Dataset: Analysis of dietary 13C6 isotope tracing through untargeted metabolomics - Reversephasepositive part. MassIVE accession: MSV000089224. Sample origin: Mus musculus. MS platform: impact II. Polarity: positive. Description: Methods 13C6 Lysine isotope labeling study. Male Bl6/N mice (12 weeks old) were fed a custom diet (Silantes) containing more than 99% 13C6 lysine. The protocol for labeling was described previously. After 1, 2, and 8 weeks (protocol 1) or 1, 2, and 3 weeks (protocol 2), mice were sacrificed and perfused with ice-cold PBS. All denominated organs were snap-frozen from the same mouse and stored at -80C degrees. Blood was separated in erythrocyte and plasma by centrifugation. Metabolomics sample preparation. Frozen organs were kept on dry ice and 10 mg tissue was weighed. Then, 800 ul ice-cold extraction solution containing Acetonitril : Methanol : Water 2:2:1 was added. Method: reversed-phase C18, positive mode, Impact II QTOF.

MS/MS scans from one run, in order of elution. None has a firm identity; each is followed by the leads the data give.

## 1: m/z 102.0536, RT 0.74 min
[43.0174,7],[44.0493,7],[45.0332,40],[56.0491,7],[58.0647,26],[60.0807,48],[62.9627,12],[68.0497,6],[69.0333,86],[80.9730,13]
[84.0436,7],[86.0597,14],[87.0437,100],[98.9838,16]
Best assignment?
Neutral losses: CO2 to 58.0647. Low-mass fragments fit 87.0437 C4H7O2+, 86.0597 C4H8NO+, 84.0436 C4H6NO+, 69.0333 C4H5O+, 68.0497 C4H6N+, 58.0647 C3H8N+, 56.0491 C3H6N+, 45.0332 C2H5O+, 44.0493 C2H6N+, 43.0174 C2H3O+. Formula: undetermined. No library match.

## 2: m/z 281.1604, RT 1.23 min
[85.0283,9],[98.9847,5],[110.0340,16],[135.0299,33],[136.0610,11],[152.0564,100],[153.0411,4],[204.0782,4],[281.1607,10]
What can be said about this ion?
Low-mass fragments fit 110.0340 C4H4N3O+. Formula: undetermined. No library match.

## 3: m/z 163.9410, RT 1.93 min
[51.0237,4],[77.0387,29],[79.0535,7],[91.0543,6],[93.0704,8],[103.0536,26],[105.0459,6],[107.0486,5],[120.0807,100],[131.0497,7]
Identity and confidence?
Formula: undetermined. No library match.

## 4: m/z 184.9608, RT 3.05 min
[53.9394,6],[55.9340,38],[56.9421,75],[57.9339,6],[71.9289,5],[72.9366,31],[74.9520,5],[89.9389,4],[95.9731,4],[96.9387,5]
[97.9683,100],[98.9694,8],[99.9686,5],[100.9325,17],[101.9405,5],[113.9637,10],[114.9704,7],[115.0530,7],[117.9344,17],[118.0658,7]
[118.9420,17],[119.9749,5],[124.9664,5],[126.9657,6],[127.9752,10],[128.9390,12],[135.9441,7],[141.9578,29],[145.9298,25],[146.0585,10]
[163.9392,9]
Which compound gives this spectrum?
Reads as inorganic or metal-containing ion.

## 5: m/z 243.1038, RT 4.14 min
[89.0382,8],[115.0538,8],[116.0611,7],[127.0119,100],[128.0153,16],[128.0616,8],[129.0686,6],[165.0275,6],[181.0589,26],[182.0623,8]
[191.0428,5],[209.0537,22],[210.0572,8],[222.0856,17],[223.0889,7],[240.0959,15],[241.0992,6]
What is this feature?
Formula: undetermined. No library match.

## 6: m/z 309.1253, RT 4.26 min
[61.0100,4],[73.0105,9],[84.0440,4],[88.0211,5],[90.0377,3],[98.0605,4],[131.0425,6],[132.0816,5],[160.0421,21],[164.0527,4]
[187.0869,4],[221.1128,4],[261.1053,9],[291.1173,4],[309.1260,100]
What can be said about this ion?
Tentative composition C15H21N2O3S+.
Peaks:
61.0100 C2H5S+
73.0105 C3H5S+
84.0440 C4H6NO+
88.0211 C3H6NS+
90.0377 C3H8NS+
98.0605 C5H8NO+
160.0421 C6H10NO2S+
164.0527 C9H10NS+
187.0869 C11H11N2O+
261.1053 C14H17N2OS+ (CH4O2 lost)
309.1260 precursor

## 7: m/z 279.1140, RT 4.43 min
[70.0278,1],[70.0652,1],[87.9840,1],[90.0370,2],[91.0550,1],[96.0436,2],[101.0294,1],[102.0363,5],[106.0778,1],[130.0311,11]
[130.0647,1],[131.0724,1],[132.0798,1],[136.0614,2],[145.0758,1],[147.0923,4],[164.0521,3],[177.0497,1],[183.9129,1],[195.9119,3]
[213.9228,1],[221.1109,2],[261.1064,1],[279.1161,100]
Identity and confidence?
Low-mass fragments fit 145.0758 C9H9N2+, 132.0798 C9H10N+, 130.0647 C9H8N+, 70.0652 C4H8N+, 70.0278 C3H4NO+. Formula: undetermined. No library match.

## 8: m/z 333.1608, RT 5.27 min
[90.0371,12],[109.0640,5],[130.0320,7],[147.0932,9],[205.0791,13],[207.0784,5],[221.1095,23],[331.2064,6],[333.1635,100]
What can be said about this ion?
Ranked ion formulas (unconfirmed): C18H25N2O2S+ (68% of fragment height). The first would be C18H24N2O2S as [M+H]+. If C18H25N2O2S+: assigned ions: 221.1095 C12H17N2S+, 205.0791 C11H13N2S+, 130.0320 C5H8NOS+, 109.0640 C7H9O+, 90.0371 C3H8NS+. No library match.

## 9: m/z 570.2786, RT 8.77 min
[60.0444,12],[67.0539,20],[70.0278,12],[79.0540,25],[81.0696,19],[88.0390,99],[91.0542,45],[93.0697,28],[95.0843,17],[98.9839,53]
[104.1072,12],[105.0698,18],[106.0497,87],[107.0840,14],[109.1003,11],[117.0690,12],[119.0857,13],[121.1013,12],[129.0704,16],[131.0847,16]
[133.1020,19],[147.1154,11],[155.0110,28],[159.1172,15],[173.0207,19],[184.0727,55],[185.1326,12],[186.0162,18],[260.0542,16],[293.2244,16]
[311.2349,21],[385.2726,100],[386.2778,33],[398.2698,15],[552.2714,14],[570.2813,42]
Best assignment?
A weak lead: LPS 22:6, C28H44NO9P, [M+H]+.
Peaks:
60.0444 C2H6NO+
67.0539 C5H7+
70.0278 C3H4NO+
79.0540 C6H7+
81.0696 C6H9+
88.0390 C3H6NO2+
91.0542 C7H7+
93.0697 C7H9+
95.0843 C7H11+
98.9839 H4O4P+
104.1072 C5H14NO+
105.0698 C8H9+
106.0497 C3H8NO3+
109.1003 C8H13+
117.0690 C9H9+
119.0857 C9H11+
121.1013 C9H13+
129.0704 C10H9+
131.0847 C10H11+
147.1154 C11H15+
159.1172 C12H15+
173.0207 C3H10O6P+
184.0727 C5H15NO4P+
185.1326 C14H17+
186.0162 C3H9NO6P+
260.0542 C13H10NO5+
385.2726 C25H37O3+
398.2698 C25H36NO3+
552.2714 C28H43NO8P+ (H2O lost)
570.2813 precursor

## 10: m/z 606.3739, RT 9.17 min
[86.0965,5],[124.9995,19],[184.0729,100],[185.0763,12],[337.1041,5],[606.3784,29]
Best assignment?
A weak lead: PC 22:2;O, C30H56NO9P, [M+H]+.
Peaks:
86.0965 C5H12N+
124.9995 C2H6O4P+
184.0729 C5H15NO4P+
337.1041 C13H22O8P+
606.3784 precursor

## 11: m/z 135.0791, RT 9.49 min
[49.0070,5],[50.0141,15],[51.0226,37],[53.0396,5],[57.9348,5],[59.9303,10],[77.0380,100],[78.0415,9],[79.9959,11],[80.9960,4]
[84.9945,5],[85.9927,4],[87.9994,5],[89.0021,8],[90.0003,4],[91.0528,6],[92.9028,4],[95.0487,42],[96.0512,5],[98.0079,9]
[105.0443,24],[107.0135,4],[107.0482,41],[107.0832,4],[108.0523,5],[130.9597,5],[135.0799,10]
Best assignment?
Tentative composition C9H11O+. The call may need more than this one scan.
Peaks:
49.0070 C4H+ (C5H10O lost)
50.0141 C4H2+•
51.0226 C4H3+ (C5H8O lost)
77.0380 C6H5+ (C3H6O lost)
95.0487 C6H7O+ (C3H4 lost)
107.0482 C7H7O+ (C2H4 lost)
135.0799 precursor

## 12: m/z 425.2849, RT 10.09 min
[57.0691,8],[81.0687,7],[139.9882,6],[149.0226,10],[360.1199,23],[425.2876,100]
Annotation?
Ion formula C22H42NaO6+; adduct and structure open. This ion alone may not settle the call.

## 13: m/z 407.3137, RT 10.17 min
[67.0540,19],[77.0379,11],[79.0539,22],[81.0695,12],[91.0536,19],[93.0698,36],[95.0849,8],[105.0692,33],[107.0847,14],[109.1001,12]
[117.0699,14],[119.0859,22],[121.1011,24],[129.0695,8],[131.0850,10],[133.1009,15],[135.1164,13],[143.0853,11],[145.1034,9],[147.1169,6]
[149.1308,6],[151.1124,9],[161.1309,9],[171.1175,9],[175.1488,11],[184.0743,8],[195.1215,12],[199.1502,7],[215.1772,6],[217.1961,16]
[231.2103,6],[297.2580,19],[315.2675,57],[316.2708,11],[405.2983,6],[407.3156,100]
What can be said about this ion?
Likely formula C25H42O4 ([M+H]+, ion C25H43O4+).
Peaks:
67.0540 C5H7+
77.0379 C6H5+
79.0539 C6H7+
81.0695 C6H9+
91.0536 C7H7+
93.0698 C7H9+
95.0849 C7H11+
105.0692 C8H9+
107.0847 C8H11+
109.1001 C8H13+
117.0699 C9H9+
119.0859 C9H11+
121.1011 C9H13+
129.0695 C10H9+
131.0850 C10H11+
133.1009 C10H13+
135.1164 C10H15+
143.0853 C11H11+
147.1169 C11H15+
231.2103 C17H27+
297.2580 C22H33+
315.2675 C22H35O+ (C3H8O3 lost)
407.3156 precursor

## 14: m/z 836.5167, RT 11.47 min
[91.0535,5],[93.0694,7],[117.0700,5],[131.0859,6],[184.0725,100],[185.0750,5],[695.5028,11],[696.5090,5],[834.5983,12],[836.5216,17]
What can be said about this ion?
Tentative composition C49H75NO8P+. Likely class: Glycerophospholipids.
Peaks:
91.0535 C7H7+
93.0694 C7H9+
117.0700 C9H9+
131.0859 C10H11+
184.0725 C5H15NO4P+
695.5028 C47H67O4+
836.5216 precursor

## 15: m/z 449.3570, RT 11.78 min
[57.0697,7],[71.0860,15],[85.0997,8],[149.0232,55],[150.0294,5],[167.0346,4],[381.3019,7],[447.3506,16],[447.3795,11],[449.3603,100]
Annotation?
Low-mass fragments fit 71.0860 C5H11+, 57.0697 C4H9+. Formula: undetermined. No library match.

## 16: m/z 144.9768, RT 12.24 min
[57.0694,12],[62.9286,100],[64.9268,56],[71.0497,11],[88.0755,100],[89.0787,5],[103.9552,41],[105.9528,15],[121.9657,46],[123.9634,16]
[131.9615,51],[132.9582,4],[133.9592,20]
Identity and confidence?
Reads as inorganic or metal-containing ion.
